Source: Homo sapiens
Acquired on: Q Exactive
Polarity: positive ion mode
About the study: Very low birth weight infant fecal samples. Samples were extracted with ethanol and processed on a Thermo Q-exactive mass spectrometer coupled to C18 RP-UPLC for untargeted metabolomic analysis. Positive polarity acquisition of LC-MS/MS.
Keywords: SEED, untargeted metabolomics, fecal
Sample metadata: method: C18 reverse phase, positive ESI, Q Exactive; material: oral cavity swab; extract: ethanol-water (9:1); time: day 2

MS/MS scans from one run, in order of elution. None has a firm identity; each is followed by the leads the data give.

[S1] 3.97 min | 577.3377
55.0548;26 = C4H7+
57.0704;24 = C4H9+
67.0546;45 = C5H7+
69.0702;21 = C5H9+
71.0860;22 = C5H11+
81.0700;46 = C6H9+
83.0858;28 = C6H11+
87.0440;22 = C4H7O2+
89.0598;63 = C4H9O2+
93.0699;34 = C7H9+
95.0493;18 = C6H7O+
95.0857;48 = C7H11+
97.0647;17 = C6H9O+
97.1013;53 = C7H13+
99.0808;23 = C6H11O+
107.0856;37 = C8H11+
109.1014;43 = C8H13+
121.1013;27 = C9H13+
123.0804;20 = C8H11O+
125.0962;81 = C8H13O+
133.0861;41 = C6H13O3+
133.1013;21 = C10H13+
145.1011;19 = C11H13+
149.0599;22 = C9H9O2+
149.0961;20 = C10H13O+
155.1067;18 = C9H15O2+
189.1123;54 = C9H17O4+
227.1282;100 = C12H19O4+
228.1315;18
245.1378;52
275.1259;48 = C14H20NaO4+
279.2318;21 = C18H31O2+
361.1998;18
447.3475;22
523.3616;18
577.3328;58 = precursor
-> Ion formula probably C30H50NaO9+. This scan alone may not settle the call. Estimated probability 0.72.

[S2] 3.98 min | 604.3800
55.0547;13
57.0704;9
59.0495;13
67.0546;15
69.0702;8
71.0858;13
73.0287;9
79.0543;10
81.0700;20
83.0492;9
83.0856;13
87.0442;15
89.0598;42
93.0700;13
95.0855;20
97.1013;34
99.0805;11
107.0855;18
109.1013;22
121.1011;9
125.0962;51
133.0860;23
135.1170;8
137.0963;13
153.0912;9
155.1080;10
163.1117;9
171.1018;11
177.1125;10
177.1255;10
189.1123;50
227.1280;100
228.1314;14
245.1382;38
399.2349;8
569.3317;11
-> Small ions: 135.1170 C10H15+, 121.1011 C9H13+, 109.1013 C8H13+, 107.0855 C8H11+, 97.1013 C7H13+, 95.0855 C7H11+, 93.0700 C7H9+, 89.0598 C4H9O2+, 87.0442 C4H7O2+, 83.0856 C6H11+, 81.0700 C6H9+, 79.0543 C6H7+, 73.0287 C3H5O2+, 71.0858 C5H11+, 69.0702 C5H9+, 67.0546 C5H7+, 59.0495 C3H7O+, 57.0704 C4H9+, 55.0547 C4H7+. Often a marker: 89.0598 (polyethylene glycol unit); isomers are possible.

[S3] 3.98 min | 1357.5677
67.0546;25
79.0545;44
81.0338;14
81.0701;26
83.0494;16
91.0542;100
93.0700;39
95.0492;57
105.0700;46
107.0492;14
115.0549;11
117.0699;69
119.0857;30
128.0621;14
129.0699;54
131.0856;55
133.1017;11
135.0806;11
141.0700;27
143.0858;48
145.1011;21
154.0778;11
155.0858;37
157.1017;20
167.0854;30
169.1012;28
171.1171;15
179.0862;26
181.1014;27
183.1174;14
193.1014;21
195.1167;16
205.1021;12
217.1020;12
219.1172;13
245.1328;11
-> Small ions: 171.1171 C13H15+, 169.1012 C13H13+, 157.1017 C12H13+, 155.0858 C12H11+, 145.1011 C11H13+, 143.0858 C11H11+, 141.0700 C11H9+, 133.1017 C10H13+, 131.0856 C10H11+, 129.0699 C10H9+, 119.0857 C9H11+, 117.0699 C9H9+, 115.0549 C9H7+, 105.0700 C8H9+, 93.0700 C7H9+, 91.0542 C7H7+, 81.0701 C6H9+, 79.0545 C6H7+, 67.0546 C5H7+. Often a marker: 91.0542 (benzyl or tropylium); isomers are possible.

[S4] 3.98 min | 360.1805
67.0545;4 = C5H7+
69.0703;5 = C5H9+
81.0700;6 = C6H9+
83.0857;5 = C6H11+
91.0542;8 = C7H7+
93.0699;5 = C7H9+
95.0855;9 = C7H11+
97.1013;4 = C7H13+
99.0441;5 = C5H7O2+
105.0336;28 = C7H5O+
107.0855;6 = C8H11+
109.1012;7 = C8H13+
121.1011;5 = C9H13+
125.0960;7 = C8H13O+
149.0598;100 = C9H9O2+
150.0632;9
163.0755;49 = C10H11O2+
164.0789;6
177.0911;59 = C11H13O2+
178.0947;7
-> C20H26NO5+; most likely C20H22O5 as [M+NH4]+. No structure assigned. Estimated probability 0.87.
Ranked candidates for C20H22O5 [M+NH4]+: Di(propylene glycol) dibenzoate, CC(COCC(C)OC(=O)c1ccccc1)OC(=O)c1ccccc1 (0.05) | O=C(CCc1ccccc1)OCCOCCOC(=O)c1ccccc1 (in silico) (0.05) | not listed (0.90)

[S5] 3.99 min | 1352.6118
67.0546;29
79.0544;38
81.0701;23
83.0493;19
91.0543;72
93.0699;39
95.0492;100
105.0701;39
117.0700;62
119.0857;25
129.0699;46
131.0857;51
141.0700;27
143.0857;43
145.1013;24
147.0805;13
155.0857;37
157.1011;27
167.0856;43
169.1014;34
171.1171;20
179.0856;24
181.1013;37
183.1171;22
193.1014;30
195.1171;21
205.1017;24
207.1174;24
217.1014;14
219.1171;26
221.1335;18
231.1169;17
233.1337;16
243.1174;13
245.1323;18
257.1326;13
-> Small ions: 171.1171 C13H15+, 169.1014 C13H13+, 157.1011 C12H13+, 155.0857 C12H11+, 145.1013 C11H13+, 143.0857 C11H11+, 141.0700 C11H9+, 131.0857 C10H11+, 129.0699 C10H9+, 119.0857 C9H11+, 117.0700 C9H9+, 105.0701 C8H9+, 93.0699 C7H9+, 91.0543 C7H7+, 81.0701 C6H9+, 79.0544 C6H7+, 67.0546 C5H7+. Often a marker: 91.0543 (benzyl or tropylium); isomers are possible.

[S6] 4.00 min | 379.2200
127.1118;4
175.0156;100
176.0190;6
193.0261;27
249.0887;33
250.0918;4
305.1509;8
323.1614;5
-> No annotation.

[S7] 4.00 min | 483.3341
55.0548;15 = C4H7+
57.0704;23 = C4H9+
67.0546;21 = C5H7+
69.0702;18 = C5H9+
71.0859;28 = C5H11+
81.0701;39 = C6H9+
83.0857;23 = C6H11+
89.0597;31
93.0700;29 = C7H9+
95.0857;40 = C7H11+
97.1013;23 = C7H13+
99.0806;18 = C6H11O+
107.0857;29 = C8H11+
109.0649;56 = C7H9O+
109.1013;20 = C8H13+
111.0805;16 = C7H11O+
119.0857;20 = C9H11+
121.1012;23 = C9H13+
123.0804;23 = C8H11O+
125.0962;35 = C8H13O+
133.0860;20
133.1013;25 = C10H13+
135.1166;17 = C10H15+
139.1119;19 = C9H15O+
149.0965;15 = C10H13O+
151.1118;17 = C10H15O+
153.0916;14 = C9H13O2+
189.1122;13 = C9H17O4+
401.3051;36 = C26H41O3+ (CH6O4 lost)
411.2903;17 = C27H39O3+ (H8O4 lost)
429.3008;76 = C27H41O4+ (3 H2O lost)
430.3038;17
447.3091;100 = C27H43O5+ (2 H2O lost)
448.3098;25
465.3221;56 = C27H45O6+ (H2O lost)
466.3238;15
-> Ion formula probably C27H47O7+. This scan alone may not settle the call. Estimated probability 0.58.

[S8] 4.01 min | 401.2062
55.0548;10 = C4H7+
57.0705;13 = C4H9+
59.0496;32 = C3H7O+
67.0546;13 = C5H7+
69.0702;14 = C5H9+
71.0859;16 = C5H11+
81.0701;22 = C6H9+
83.0858;13 = C6H11+
93.0700;26 = C7H9+
95.0856;23 = C7H11+
97.0648;11 = C6H9O+
97.1015;9 = C7H13+
99.0443;11 = C5H7O2+
99.0804;18 = C6H11O+
105.0336;25 = C7H5O+
107.0856;20 = C8H11+
109.0649;10 = C7H9O+
109.1013;17 = C8H13+
111.0806;10 = C7H11O+
119.0857;9 = C9H11+
121.1013;13 = C9H13+
123.0806;10 = C8H11O+
125.0961;18 = C8H13O+
133.1012;9 = C10H13+
135.1169;8 = C10H15+
147.0442;26 = C9H7O2+
151.1118;11 = C10H15O+
163.0756;53 = C10H11O2+
205.0863;40 = C12H13O3+
277.2157;10
296.2945;20
297.2976;100
298.3000;12
351.2539;10
367.2485;9
401.2018;22
-> Ion formula probably C22H29N2O5+. This ion alone may not settle the call. Estimated probability 0.54.

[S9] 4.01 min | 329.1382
105.0335;12 = C7H5O+
119.0492;37 = C8H7O+
125.0961;14 = C8H13O+
149.0598;74 = C9H9O2+
150.0632;7
163.0754;100 = C10H11O2+
164.0788;10
-> [M+H]+ of C19H20O5; best candidate, uncertain: 2-(2-benzoyloxyethoxy)ethyl 4-methylbenzoate, Cc1ccc(C(=O)OCCOCCOC(=O)c2ccccc2)cc1. Class: Benzene and substituted derivatives. Estimated probability 0.60.
Ranked candidates for C19H20O5 [M+H]+: 2-(2-benzoyloxyethoxy)ethyl 4-methylbenzoate, Cc1ccc(C(=O)OCCOCCOC(=O)c2ccccc2)cc1 (0.60) | not listed (0.40)

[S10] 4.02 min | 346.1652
105.0336;8 = C7H5O+
119.0492;24 = C8H7O+
149.0598;76 = C9H9O2+
150.0631;7
163.0755;100 = C10H11O2+
164.0788;10
-> [M+NH4]+ of C19H20O5; a weak lead is 2-(2-benzoyloxyethoxy)ethyl 4-methylbenzoate, Cc1ccc(C(=O)OCCOCCOC(=O)c2ccccc2)cc1 or something close to it. Class: Benzene and substituted derivatives. Estimated probability 0.51.
Ranked candidates for C19H20O5 [M+NH4]+: 2-(2-benzoyloxyethoxy)ethyl 4-methylbenzoate, Cc1ccc(C(=O)OCCOCCOC(=O)c2ccccc2)cc1 (0.39) | Cc1cccc(C(=O)OCCOCCOC(=O)c2ccccc2)c1 (in silico) (0.04) | not listed (0.57)

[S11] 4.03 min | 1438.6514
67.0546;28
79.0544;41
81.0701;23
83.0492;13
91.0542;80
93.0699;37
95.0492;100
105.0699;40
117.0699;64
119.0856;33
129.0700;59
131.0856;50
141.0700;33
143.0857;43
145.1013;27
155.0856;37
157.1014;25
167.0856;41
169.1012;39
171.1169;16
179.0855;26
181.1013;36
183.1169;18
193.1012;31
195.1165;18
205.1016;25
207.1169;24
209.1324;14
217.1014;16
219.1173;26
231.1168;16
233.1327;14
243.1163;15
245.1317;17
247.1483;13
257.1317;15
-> Small ions: 171.1169 C13H15+, 169.1012 C13H13+, 157.1014 C12H13+, 155.0856 C12H11+, 145.1013 C11H13+, 143.0857 C11H11+, 141.0700 C11H9+, 131.0856 C10H11+, 129.0700 C10H9+, 119.0856 C9H11+, 117.0699 C9H9+, 105.0699 C8H9+, 93.0699 C7H9+, 91.0542 C7H7+, 81.0701 C6H9+, 79.0544 C6H7+, 67.0546 C5H7+. Often a marker: 91.0542 (benzyl or tropylium); isomers are possible.

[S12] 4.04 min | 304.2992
58.0656;18 = C3H8N+
91.0543;53 = C7H7+
92.0575;4
212.2374;28 = C14H30N+ (C7H8 lost)
213.2408;4
304.2993;100 = precursor
-> [M]+ of C21H38N; a weak lead is Benzododecinium, CCCCCCCCCCCC[N+](C)(C)Cc1ccccc1 or something close to it. Class: Benzene and substituted derivatives. Estimated probability 0.55.
Ranked candidates for C21H38N [M]+: Benzododecinium, CCCCCCCCCCCC[N+](C)(C)Cc1ccccc1 (0.55) | not listed (0.45)

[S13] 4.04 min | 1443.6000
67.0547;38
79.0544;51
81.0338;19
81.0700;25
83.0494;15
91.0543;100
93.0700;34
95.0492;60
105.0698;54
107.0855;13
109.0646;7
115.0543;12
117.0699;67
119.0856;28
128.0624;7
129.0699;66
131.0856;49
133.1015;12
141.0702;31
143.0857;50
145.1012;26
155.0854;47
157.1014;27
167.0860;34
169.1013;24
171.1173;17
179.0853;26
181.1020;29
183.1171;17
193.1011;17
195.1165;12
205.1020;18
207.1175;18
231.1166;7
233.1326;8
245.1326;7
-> Small ions: 171.1173 C13H15+, 169.1013 C13H13+, 157.1014 C12H13+, 155.0854 C12H11+, 145.1012 C11H13+, 143.0857 C11H11+, 141.0702 C11H9+, 133.1015 C10H13+, 131.0856 C10H11+, 129.0699 C10H9+, 119.0856 C9H11+, 117.0699 C9H9+, 115.0543 C9H7+, 107.0855 C8H11+, 105.0698 C8H9+, 93.0700 C7H9+, 91.0543 C7H7+, 81.0700 C6H9+, 79.0544 C6H7+, 67.0547 C5H7+. Often a marker: 91.0543 (benzyl or tropylium); isomers are possible.

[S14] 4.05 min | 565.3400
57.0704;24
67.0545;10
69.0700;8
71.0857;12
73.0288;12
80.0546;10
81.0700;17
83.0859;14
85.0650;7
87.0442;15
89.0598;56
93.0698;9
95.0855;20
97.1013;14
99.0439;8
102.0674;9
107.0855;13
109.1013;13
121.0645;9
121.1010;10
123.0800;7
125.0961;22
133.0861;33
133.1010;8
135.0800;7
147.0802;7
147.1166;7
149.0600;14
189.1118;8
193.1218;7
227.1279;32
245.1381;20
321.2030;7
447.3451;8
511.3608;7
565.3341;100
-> Small ions: 147.1166 C11H15+, 133.1010 C10H13+, 121.1010 C9H13+, 109.1013 C8H13+, 107.0855 C8H11+, 97.1013 C7H13+, 95.0855 C7H11+, 93.0698 C7H9+, 89.0598 C4H9O2+, 87.0442 C4H7O2+, 83.0859 C6H11+, 81.0700 C6H9+, 73.0288 C3H5O2+, 71.0857 C5H11+, 69.0700 C5H9+, 67.0545 C5H7+, 57.0704 C4H9+. Often a marker: 89.0598 (polyethylene glycol unit); isomers are possible. Ranked ion formulas (unconfirmed): C31H49O9+ 0.12.

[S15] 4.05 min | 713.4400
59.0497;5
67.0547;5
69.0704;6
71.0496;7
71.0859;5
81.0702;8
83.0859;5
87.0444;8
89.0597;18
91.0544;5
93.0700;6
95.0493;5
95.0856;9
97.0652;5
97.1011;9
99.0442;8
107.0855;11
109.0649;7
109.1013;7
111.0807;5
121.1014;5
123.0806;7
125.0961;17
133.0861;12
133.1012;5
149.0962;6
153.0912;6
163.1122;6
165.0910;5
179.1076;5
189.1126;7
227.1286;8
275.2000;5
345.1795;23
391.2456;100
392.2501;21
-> Small ions: 133.1012 C10H13+, 121.1014 C9H13+, 109.1013 C8H13+, 107.0855 C8H11+, 97.1011 C7H13+, 95.0856 C7H11+, 93.0700 C7H9+, 89.0597 C4H9O2+, 87.0444 C4H7O2+, 81.0702 C6H9+, 71.0859 C5H11+, 71.0496 C4H7O+, 69.0704 C5H9+, 67.0547 C5H7+, 59.0497 C3H7O+. Often a marker: 89.0597 (polyethylene glycol unit); isomers are possible.
